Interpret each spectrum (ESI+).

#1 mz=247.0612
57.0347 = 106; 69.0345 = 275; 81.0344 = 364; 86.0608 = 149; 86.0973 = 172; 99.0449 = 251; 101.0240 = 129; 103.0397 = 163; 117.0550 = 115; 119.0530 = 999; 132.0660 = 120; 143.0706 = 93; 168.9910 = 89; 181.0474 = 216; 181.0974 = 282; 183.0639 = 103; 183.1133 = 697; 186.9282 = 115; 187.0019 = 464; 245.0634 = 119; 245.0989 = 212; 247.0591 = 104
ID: By mass alone: 132.0660 C5H10NO3+, 101.0240 C4H5O3+, 99.0449 C5H7O2+, 86.0973 C5H12N+, 86.0608 C4H8NO+, 81.0344 C5H5O+. It comes off at 109 s.

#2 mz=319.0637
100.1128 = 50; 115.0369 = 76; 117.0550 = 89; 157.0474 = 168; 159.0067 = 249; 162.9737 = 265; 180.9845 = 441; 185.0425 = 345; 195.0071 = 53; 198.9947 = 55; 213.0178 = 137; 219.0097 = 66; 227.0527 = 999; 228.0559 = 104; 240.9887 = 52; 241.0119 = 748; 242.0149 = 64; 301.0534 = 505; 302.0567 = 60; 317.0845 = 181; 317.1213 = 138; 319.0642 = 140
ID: Losses from the precursor: H2O to 301.0534. By mass alone: 117.0550 C5H9O3+, 100.1128 C6H14N+. It comes off at 109 s.

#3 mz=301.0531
81.0345 = 58 "C5H5O+"; 99.0449 = 45 "C5H7O2+"; 101.0605 = 999 "C5H9O2+"; 102.0639 = 50; 111.0058 = 135 "C3H4NaO3+"; 117.0551 = 211 "C5H9O3+"; 145.0500 = 77 "C6H9O4+"; 157.0109 = 40 "C4H6NaO5+"; 167.0163 = 45; 168.0241 = 135; 183.0479 = 329; 185.0425 = 58 "C6H10NaO5+"; 195.0268 = 51 "C7H8NaO5+"; 209.0922 = 41; 213.0375 = 72 "C7H10NaO6+ loss of C3H4O3"; 213.0731 = 40; 223.9432 = 40; 231.0476 = 447 "C7H12NaO7+ loss of C3H2O2"; 239.1034 = 73; 259.0793 = 42; 285.0582 = 125; 301.0529 = 778 "precursor"
ID: C10H14NaO9+; most likely C10H14O9 as [M+Na]+. No structure assigned. Another ion of the same compound would help confirm this. It comes off at 109 s.

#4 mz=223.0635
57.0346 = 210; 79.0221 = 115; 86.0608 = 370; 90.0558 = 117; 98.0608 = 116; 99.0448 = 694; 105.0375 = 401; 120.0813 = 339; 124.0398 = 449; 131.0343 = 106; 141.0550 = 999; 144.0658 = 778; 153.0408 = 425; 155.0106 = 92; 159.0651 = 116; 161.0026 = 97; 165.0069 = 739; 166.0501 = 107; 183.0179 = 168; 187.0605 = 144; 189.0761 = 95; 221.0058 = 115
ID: By mass alone: 144.0658 C6H10NO3+, 120.0813 C8H10N+, 99.0448 C5H7O2+. It comes off at 110 s.

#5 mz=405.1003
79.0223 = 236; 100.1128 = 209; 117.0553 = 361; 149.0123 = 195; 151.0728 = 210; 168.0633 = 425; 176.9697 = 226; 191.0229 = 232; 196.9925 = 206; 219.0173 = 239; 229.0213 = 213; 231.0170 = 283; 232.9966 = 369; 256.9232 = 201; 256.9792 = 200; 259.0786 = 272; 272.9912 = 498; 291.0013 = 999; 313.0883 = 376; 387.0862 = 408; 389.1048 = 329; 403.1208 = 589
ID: By mass alone: 117.0553 C5H9O3+, 100.1128 C6H14N+. It comes off at 110 s.

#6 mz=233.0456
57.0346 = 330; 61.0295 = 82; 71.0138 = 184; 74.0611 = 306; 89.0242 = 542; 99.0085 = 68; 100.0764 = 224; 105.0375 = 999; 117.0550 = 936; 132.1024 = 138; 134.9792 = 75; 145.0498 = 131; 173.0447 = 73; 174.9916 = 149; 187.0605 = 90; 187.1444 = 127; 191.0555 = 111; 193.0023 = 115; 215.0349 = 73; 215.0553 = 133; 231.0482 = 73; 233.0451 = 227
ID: By mass alone: 100.0764 C5H10NO+, 99.0085 C4H3O3+. It comes off at 110 s.

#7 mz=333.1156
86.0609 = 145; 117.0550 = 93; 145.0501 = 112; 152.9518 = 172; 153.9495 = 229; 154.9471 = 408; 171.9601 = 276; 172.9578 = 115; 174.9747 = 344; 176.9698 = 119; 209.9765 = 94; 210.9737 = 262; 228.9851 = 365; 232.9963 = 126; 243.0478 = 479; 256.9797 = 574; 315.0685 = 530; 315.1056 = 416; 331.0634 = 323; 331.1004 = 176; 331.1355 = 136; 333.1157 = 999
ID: Tentative composition C12H22NaO9+. Some main peaks are unassigned, so the spectrum may be mixed. It comes off at 110 s.

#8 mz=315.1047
101.0605 = 228 "C5H9O2+"; 117.0551 = 599 "C5H9O3+"; 134.9791 = 125; 135.0657 = 132 "C5H11O4+"; 145.0499 = 396 "C6H9O4+"; 152.9895 = 162; 157.0112 = 117 "C4H6NaO5+"; 159.0654 = 260 "C7H11O4+"; 174.9918 = 234; 193.0023 = 227; 215.0551 = 291 "C9H11O6+"; 227.0533 = 147 "C8H12NaO6+ loss of C4H8O2"; 227.0883 = 109; 234.9949 = 364; 235.9981 = 212; 236.9903 = 208; 243.0482 = 737 "C8H12NaO7+ loss of C4H8O"; 253.0052 = 152; 261.0606 = 999; 262.0641 = 140; 269.0633 = 108 "C10H14NaO7+ loss of C2H6O"; 315.1056 = 941 "precursor"
ID: Tentative composition C12H20NaO8+. Another ion of the same compound would help confirm this. It comes off at 110 s.

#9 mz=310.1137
57.0346 = 159 "C3H5O+"; 73.0658 = 197 "C4H9O+"; 75.0450 = 144 "C3H7O2+"; 85.0292 = 154 "C4H5O2+"; 86.0609 = 238; 101.0240 = 236 "C4H5O3+"; 101.0604 = 431 "C5H9O2+"; 103.0397 = 123 "C4H7O3+"; 113.0602 = 132 "C6H9O2+"; 117.0550 = 274 "C5H9O3+"; 136.0622 = 966; 145.0498 = 999 "C6H9O4+"; 159.0652 = 133 "C7H11O4+"; 175.0604 = 306 "C7H11O5+"; 176.9697 = 132; 185.0448 = 156 "C8H9O5+"; 203.0556 = 190 "C8H11O6+"; 215.0552 = 154 "C9H11O6+ loss of C2H9NO3"; 224.0894 = 273; 257.0648 = 148; 275.0765 = 148 "C11H15O8+ loss of H2O + NH3"; 275.1125 = 450
ID: Tentative composition C11H20NO9+. Another ion of the same compound would help confirm this. It comes off at 111 s.

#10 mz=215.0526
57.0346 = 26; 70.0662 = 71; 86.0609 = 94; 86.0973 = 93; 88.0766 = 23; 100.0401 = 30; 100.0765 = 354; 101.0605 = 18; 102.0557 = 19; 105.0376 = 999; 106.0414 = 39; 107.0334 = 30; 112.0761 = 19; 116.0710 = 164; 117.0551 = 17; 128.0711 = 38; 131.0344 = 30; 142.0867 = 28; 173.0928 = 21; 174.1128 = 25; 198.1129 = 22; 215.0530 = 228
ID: Tentative composition C7H12NaO6+. The call may need more than this one scan. Some main peaks are unassigned, so the spectrum may be mixed. It comes off at 111 s.

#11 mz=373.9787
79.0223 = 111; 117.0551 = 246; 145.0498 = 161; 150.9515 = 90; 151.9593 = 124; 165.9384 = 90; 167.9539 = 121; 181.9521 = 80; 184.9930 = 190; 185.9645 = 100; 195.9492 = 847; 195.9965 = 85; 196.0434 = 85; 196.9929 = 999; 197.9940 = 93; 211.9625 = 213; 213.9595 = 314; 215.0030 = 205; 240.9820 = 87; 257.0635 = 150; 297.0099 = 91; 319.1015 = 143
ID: Likely inorganic or metal-containing ion. It comes off at 111 s.

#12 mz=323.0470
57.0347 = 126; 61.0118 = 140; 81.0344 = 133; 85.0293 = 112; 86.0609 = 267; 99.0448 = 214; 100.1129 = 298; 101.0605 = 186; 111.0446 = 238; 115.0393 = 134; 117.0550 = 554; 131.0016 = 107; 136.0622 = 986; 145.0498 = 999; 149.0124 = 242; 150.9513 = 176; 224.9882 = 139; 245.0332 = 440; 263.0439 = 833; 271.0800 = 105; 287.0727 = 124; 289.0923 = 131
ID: By mass alone: 117.0550 C5H9O3+, 115.0393 C5H7O3+, 111.0446 C6H7O2+, 101.0605 C5H9O2+, 100.1129 C6H14N+, 99.0448 C5H7O2+, 86.0609 C4H8NO+, 85.0293 C4H5O2+, 81.0344 C5H5O+. It comes off at 111 s.

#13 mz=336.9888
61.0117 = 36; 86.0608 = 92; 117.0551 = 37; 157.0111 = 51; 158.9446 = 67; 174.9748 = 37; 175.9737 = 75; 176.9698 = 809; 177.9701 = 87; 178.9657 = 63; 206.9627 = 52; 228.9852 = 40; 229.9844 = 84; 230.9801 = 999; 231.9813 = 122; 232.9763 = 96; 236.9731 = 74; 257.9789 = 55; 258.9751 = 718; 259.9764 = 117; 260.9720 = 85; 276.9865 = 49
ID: Likely inorganic or metal-containing ion. It comes off at 112 s.

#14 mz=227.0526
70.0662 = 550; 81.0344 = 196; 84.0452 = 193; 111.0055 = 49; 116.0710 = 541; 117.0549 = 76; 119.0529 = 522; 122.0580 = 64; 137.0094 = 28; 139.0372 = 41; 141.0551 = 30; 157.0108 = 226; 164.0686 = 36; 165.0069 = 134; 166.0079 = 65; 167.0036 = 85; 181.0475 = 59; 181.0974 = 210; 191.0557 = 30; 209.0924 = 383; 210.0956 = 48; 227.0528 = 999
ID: Losses from the precursor: CH2O2 to 181.0475. By mass alone: 141.0551 C7H9O3+, 117.0549 C5H9O3+, 81.0344 C5H5O+. It comes off at 112 s.

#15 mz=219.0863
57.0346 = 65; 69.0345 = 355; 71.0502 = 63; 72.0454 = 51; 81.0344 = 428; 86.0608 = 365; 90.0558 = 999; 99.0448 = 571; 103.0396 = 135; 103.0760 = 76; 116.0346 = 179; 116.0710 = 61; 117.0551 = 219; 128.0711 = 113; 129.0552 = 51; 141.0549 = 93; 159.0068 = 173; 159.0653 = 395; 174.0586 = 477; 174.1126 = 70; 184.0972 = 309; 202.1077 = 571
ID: Tentative composition C9H15O6+. Some main peaks are unassigned, so the spectrum may be mixed. It comes off at 112 s.

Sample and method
Sample origin: Fusarium fujikuroi
MS platform: Q Exactive
Medium: high-nitrogen ICI medium (60 mM NH4NO3)
Treatment: unconditioned medium control
Material: culture extract
Dataset: Fusarium
